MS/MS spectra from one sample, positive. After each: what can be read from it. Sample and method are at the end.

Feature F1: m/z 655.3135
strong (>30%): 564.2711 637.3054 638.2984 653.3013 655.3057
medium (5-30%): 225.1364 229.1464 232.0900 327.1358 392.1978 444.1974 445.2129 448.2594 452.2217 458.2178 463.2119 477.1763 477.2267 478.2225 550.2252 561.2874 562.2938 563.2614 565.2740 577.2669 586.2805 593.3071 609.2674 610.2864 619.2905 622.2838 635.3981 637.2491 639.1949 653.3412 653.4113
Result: Ion formula probably C37H43N4O7+. This scan alone may not settle the call. Elutes at 8.6 min.

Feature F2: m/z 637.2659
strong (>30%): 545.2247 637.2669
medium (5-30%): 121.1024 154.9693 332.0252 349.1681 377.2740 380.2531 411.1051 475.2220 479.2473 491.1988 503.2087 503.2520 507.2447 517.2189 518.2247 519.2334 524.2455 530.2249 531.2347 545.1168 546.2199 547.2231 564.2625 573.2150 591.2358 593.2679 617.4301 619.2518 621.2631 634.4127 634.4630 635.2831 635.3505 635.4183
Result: Ion formula probably C36H37N4O7+. This scan alone may not settle the call. Elutes at 8.6 min.

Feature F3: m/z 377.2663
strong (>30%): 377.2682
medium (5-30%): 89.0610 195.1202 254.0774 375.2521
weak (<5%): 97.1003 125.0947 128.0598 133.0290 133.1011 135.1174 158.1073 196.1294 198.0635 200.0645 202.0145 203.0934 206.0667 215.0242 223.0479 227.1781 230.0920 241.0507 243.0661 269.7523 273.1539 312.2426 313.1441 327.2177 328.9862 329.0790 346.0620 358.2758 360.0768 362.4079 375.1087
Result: Composition C21H38NaO4+; not identified further. This ion alone may not settle the call. Elutes at 8.6 min.

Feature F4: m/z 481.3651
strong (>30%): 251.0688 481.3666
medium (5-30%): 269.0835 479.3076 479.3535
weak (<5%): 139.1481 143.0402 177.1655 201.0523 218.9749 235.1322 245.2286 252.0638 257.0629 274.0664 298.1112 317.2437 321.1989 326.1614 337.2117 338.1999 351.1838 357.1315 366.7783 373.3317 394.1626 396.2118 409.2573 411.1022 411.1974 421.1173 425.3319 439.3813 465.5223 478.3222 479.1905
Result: Ion formula probably C30H50NaO3+. This ion alone may not settle the call. Elutes at 8.7 min.

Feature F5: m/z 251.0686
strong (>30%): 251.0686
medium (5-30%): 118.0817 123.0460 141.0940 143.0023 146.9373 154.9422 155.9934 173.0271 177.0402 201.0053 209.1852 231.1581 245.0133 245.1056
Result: Ion formula probably C14H12NaO3+. This scan alone may not settle the call. Elutes at 8.7 min.

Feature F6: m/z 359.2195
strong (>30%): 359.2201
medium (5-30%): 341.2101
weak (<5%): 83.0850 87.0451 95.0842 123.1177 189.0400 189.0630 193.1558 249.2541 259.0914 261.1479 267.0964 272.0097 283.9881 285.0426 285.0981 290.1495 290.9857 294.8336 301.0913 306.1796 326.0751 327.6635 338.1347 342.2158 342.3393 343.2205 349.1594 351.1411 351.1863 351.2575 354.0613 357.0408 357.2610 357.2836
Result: Ion C20H32NaO4+, likely [M+Na]+ of C20H32O4; structure open. Elutes at 8.7 min.

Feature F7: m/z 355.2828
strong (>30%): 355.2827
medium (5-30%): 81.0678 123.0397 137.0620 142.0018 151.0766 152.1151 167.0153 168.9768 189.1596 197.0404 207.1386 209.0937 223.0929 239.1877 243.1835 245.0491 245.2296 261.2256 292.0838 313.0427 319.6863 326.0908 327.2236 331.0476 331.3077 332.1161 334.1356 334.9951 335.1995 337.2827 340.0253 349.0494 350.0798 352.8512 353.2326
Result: Ion formula probably C21H39O4+. This scan alone may not settle the call. Elutes at 8.7 min.

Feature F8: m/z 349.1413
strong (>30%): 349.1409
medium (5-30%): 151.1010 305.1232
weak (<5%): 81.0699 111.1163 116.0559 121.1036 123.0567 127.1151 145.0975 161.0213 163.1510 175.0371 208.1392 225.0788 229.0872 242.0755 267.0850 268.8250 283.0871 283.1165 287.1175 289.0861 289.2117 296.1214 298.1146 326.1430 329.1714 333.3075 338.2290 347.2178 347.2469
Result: Composition C20H22NaO4+; not identified further. This ion alone may not settle the call. Elutes at 8.7 min.

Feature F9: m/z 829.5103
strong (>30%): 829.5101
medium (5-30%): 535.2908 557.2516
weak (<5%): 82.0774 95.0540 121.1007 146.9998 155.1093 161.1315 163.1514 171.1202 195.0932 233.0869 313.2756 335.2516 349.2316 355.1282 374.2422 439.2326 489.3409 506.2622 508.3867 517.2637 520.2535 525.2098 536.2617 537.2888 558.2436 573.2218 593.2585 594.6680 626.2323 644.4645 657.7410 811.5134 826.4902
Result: Ion formula probably C45H74NaO12+. This scan alone may not settle the call. Estimated probability 0.79. Elutes at 8.7 min.
Peaks: m/z 829.5101 C45H74NaO12+ (precursor) | m/z 558.2436 C28H39NaO10+• | m/z 536.2617 C28H40O10+• | m/z 535.2908 C29H43O9+ | m/z 439.2326 C23H35O8+ | m/z 374.2422 C21H35NaO4+• | m/z 161.1315 C12H17+ | m/z 121.1007 C9H13+

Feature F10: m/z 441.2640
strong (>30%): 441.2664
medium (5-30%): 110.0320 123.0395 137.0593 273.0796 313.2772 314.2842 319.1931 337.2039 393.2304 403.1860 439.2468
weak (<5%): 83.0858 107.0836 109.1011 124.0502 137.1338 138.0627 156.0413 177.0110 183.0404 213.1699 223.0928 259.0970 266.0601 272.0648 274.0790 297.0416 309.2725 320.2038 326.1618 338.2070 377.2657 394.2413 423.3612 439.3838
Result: Fragments with one fitting formula: 124.0502 C5H6N3O+, 109.1011 C8H13+, 83.0858 C6H11+. No confident formula. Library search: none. Elutes at 8.8 min.

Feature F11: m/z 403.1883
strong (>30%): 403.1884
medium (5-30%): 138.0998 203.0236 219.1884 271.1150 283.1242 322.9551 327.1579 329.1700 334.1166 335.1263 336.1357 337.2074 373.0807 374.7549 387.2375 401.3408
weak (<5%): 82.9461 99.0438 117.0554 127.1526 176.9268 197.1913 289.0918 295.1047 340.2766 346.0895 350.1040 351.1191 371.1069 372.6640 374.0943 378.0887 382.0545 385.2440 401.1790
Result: Ion formula probably C24H28NaO4+. Elutes at 8.8 min.

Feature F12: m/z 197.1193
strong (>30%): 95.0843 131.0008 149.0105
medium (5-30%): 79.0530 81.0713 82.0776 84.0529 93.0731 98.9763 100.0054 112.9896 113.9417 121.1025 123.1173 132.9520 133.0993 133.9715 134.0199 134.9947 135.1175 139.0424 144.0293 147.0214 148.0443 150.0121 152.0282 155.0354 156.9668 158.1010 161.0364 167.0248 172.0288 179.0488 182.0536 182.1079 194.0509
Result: Fragments with one fitting formula: 123.1173 C9H15+. No confident formula. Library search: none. Elutes at 8.8 min.

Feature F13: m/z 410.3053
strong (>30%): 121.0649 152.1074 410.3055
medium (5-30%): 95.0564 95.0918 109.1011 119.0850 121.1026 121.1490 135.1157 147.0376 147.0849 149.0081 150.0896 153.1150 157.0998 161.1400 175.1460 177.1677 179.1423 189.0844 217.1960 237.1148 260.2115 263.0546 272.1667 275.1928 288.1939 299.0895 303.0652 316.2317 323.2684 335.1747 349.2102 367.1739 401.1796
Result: Ion C27H40NO2+, likely [M+H]+ of C27H39NO2; structure open. Estimated probability 0.80. Elutes at 8.8 min.
Possible structures for C27H39NO2 [M+H]+ (probability): COc1ccc(CN(CCC2(Cc3ccccc3)CCOC(C)(C)C2)C(C)C)cc1, p=9% | CCCN(CCC(c1ccccc1)C1CCOC(C)(C)C1)Cc1ccc(OC)cc1, p=4% | other, p=87%
Peaks: m/z 410.3055 C27H40NO2+ (precursor) | m/z 179.1423 C12H19O+ | m/z 152.1074 C9H14NO+ | m/z 121.0649 C8H9O+ | m/z 119.0850 C9H11+ | m/z 109.1011 C8H13+

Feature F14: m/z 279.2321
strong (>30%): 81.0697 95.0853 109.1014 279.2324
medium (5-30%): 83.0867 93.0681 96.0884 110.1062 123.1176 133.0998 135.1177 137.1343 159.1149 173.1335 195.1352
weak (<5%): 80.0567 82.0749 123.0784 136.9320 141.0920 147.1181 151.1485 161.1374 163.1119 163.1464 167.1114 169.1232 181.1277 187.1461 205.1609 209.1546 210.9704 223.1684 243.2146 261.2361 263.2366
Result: Ion C18H31O2+, likely [M+H]+ of C18H30O2; structure open. This scan alone may not settle the call. Estimated probability 0.72. Elutes at 8.8 min.
Peaks: m/z 279.2324 C18H31O2+ (precursor) | m/z 223.1684 C14H23O2+ loss of C4H8 | m/z 169.1232 C10H17O2+ loss of C8H14 | m/z 163.1119 C11H15O+ loss of C7H16O | m/z 151.1485 C11H19+ loss of C7H12O2 | m/z 135.1177 C10H15+ loss of C8H16O2 | m/z 123.1176 C9H15+ loss of C9H16O2 | m/z 109.1014 C8H13+ loss of C10H18O2 | m/z 95.0853 C7H11+ loss of C11H20O2 | m/z 81.0697 C6H9+ loss of C12H22O2

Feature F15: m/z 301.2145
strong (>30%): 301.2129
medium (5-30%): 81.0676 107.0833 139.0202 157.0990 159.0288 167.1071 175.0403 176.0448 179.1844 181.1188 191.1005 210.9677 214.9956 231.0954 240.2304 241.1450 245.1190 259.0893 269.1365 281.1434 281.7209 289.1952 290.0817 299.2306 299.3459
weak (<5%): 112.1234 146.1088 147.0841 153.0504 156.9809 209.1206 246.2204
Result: Composition C18H30NaO2+; not identified further. This ion alone may not settle the call. Elutes at 8.8 min.

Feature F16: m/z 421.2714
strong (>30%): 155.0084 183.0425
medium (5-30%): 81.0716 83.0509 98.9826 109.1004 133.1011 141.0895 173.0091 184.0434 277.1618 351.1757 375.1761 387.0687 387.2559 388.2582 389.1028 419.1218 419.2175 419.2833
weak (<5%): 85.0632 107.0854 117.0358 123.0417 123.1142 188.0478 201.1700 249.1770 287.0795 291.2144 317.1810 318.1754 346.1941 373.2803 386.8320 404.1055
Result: Ion formula probably C21H42O6P+. This scan alone may not settle the call. Estimated probability 0.78. Elutes at 8.8 min.
Possible structures for C21H41O6P [M+H]+ (probability): CCCCCCCCCCCCCCCC(=O)OC=CCOP(=O)(O)OCC, p=15% | CCCCCCCC=CCCCCCCCCC1OCC(COP(=O)(O)O)O1, p=9% | CPA(18:0/0:0), CCCCCCCCCCCCCCCCCC(=O)OCC1COP(=O)(O)O1, p=8% | CCCCCCCCC=CCCCCCCCC1OCC(COP(=O)(O)O)O1, p=5% | other, p=63%
Peaks: m/z 183.0425 C5H12O5P+ | m/z 133.1011 C10H13+ | m/z 109.1004 C8H13+ | m/z 107.0854 C8H11+

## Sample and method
Source: Citrus sinensis
MS platform: maXis 4G
Preparation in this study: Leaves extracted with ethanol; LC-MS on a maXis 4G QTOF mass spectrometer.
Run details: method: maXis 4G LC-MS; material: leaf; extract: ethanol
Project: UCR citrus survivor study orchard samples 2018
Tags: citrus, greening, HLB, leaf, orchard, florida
